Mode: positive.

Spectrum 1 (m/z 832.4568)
strong (>30%): 70.065 [C4H8N+] 86.097 [C5H12N+]
medium (5-30%): 72.081 [C4H10N+] 84.045 [C4H6NO+] 84.081 [C5H10N+] 101.071 [C4H9N2O+] 110.071 [C5H8N3+] 239.114 [C10H15N4O3+] 240.099 257.125
Result: Best ion formula, uncertain: C39H62N9O11+. This scan alone may not settle the call. RT = 3.5 min

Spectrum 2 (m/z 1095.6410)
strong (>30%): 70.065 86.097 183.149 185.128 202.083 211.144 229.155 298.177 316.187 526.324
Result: Small ions: 86.097 C5H12N+, 70.065 C4H8N+. Commonly read as 86.097 (leucine or isoleucine immonium), 70.065 (proline immonium), though other structures fit. RT = 3.5 min

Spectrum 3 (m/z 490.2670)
strong (>30%): 70.066 [C4H8N+] 263.139 [C14H19N2O3+]
medium (5-30%): 72.081 [C4H10N+] 86.097 [C5H12N+] 120.081 [C8H10N+] 147.077 [C5H11N2O3+] 217.134 [C13H17N2O+] 245.129 [C14H17N2O2+] 246.146 264.142
Result: Likely formula C24H35N5O6 ([M+H]+, ion C24H36N5O6+). This scan alone may not settle the call. RT = 3.5 min.
Structure candidates for C24H35N5O6 [M+H]+, most likely first: CC(C)C(NC(=O)C(Cc1ccccc1)NC(=O)C1CCCN1)C(=O)NC(CCC(N)=O)C(=O)O (in silico) 0.14; something else 0.86

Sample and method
Source: Mus musculus
Acquired on: Q Exactive
Extract: methanol-water (1:1)
Material: stomach
Method: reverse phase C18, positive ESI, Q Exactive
Data set: ABX 3D Mouse Plates 1-16
